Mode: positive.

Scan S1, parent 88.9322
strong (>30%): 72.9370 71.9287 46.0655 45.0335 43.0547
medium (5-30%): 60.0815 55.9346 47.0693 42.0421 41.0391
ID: Reads as iron adduct ion (FeHO2+). Confidence 0.97.

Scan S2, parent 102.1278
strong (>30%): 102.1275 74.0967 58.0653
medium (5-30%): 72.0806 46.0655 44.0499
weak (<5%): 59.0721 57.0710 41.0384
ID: Likely Triethylamine, CCN(CC)CC (C6H15N, [M+H]+). Likely class: Organonitrogen compounds. Confidence 0.80.
Peak formulas, by exact mass: m/z 44.0499 C2H6N+ loss of C4H10; m/z 46.0655 C2H8N+ loss of C4H8; m/z 58.0653 C3H8N+ loss of C3H8; m/z 72.0806 C4H10N+ loss of C2H6; m/z 74.0967 C4H12N+ loss of C2H4; m/z 102.1275 precursor
Chance of each structure for C6H15N [M+H]+: Triethylamine, CCN(CC)CC: 80%; other: 20%

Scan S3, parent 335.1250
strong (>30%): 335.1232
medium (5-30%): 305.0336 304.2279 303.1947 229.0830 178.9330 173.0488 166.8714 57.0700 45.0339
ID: Best ion formula, uncertain: C19H20NaO4+.

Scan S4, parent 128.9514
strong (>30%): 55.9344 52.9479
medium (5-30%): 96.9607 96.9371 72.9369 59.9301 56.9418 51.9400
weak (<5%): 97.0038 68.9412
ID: Likely inorganic or metal-containing ion. Confidence 0.80.

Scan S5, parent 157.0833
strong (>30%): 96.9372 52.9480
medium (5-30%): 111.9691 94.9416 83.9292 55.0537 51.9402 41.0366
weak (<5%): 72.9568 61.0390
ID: Likely inorganic or metal-containing ion. Confidence 0.80.

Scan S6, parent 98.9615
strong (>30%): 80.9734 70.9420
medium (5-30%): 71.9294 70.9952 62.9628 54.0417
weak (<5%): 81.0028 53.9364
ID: Likely inorganic or metal-containing ion. Confidence 0.80.

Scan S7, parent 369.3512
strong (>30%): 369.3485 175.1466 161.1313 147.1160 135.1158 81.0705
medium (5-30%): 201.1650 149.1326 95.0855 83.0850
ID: Tentatively Cholesterol, CC(C)CCCC(C)C1CCC2C3CC=C4CC(O)CCC4(C)C3CCC12C (C27H46O, [M+H-H2O]+). Likely class: Steroids and steroid derivatives. Confidence 0.59.
Peak formulas, by exact mass: m/z 81.0705 C6H9+; m/z 83.0850 C6H11+; m/z 95.0855 C7H11+; m/z 135.1158 C10H15+; m/z 147.1160 C11H15+; m/z 149.1326 C11H17+; m/z 161.1313 C12H17+; m/z 369.3485 precursor
Chance of each structure for C27H46O [M+H-H2O]+: Cholesterol, CC(C)CCCC(C)C1CCC2C3CC=C4CC(O)CCC4(C)C3CCC12C: 59%; other: 41%

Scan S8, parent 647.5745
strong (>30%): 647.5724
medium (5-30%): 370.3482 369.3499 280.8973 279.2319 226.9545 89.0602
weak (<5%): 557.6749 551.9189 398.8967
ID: Small ions: 89.0602 C4H9O2+. Ranked ion formulas (unconfirmed): C45H75O2+ (37% of fragment height). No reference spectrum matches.

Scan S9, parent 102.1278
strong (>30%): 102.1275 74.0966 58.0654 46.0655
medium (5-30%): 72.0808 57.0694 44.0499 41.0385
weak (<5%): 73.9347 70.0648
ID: Likely Triethylamine, CCN(CC)CC (C6H15N, [M+H]+). Likely class: Organonitrogen compounds. Confidence 0.80.
Peak formulas, by exact mass: m/z 41.0385 C3H5+ loss of C3H11N; m/z 44.0499 C2H6N+ loss of C4H10; m/z 46.0655 C2H8N+ loss of C4H8; m/z 57.0694 C4H9+ loss of C2H7N; m/z 58.0654 C3H8N+ loss of C3H8; m/z 72.0808 C4H10N+ loss of C2H6; m/z 74.0966 C4H12N+ loss of C2H4; m/z 102.1275 precursor
Chance of each structure for C6H15N [M+H]+: Triethylamine, CCN(CC)CC: 80%; other: 20%

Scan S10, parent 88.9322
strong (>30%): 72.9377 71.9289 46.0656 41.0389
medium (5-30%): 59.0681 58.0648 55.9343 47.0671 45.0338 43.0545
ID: Reads as iron adduct ion (FeHO2+). Confidence 0.97.

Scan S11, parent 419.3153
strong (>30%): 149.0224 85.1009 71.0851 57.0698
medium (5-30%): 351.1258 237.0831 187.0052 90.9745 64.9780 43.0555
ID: Best ion formula, uncertain: C26H43O4+. The call may need more than this one scan. Confidence 0.74.
Peak formulas, by exact mass: m/z 57.0698 C4H9+; m/z 71.0851 C5H11+; m/z 85.1009 C6H13+; m/z 149.0224 C8H5O3+

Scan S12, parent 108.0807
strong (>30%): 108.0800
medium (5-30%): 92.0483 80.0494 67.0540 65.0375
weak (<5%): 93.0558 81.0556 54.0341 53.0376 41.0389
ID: Best ion formula, uncertain: C7H10N+. The call may need more than this one scan. Confidence 0.84.
Peak formulas, by exact mass: m/z 41.0389 C3H5+ loss of C4H5N; m/z 53.0376 C4H5+ loss of C3H5N; m/z 54.0341 C3H4N+ loss of C4H6; m/z 65.0375 C5H5+ loss of C2H5N; m/z 67.0540 C5H7+ loss of C2H3N; m/z 80.0494 C5H6N+ loss of C2H4; m/z 92.0483 C6H6N+ loss of CH4; m/z 108.0800 precursor

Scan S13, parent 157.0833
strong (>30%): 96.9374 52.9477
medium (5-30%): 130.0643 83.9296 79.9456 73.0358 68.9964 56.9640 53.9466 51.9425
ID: Likely inorganic or metal-containing ion. Confidence 0.80.

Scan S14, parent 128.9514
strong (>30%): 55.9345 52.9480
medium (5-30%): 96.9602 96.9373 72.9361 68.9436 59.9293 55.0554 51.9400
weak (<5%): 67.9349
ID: Likely inorganic or metal-containing ion. Confidence 0.80.

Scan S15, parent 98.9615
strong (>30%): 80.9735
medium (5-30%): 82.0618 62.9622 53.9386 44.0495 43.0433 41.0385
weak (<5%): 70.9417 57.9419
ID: Likely inorganic or metal-containing ion. Confidence 0.80.

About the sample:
Sample origin: Homo sapiens
MS platform: 6545 Q-TOF LC/MS
Title: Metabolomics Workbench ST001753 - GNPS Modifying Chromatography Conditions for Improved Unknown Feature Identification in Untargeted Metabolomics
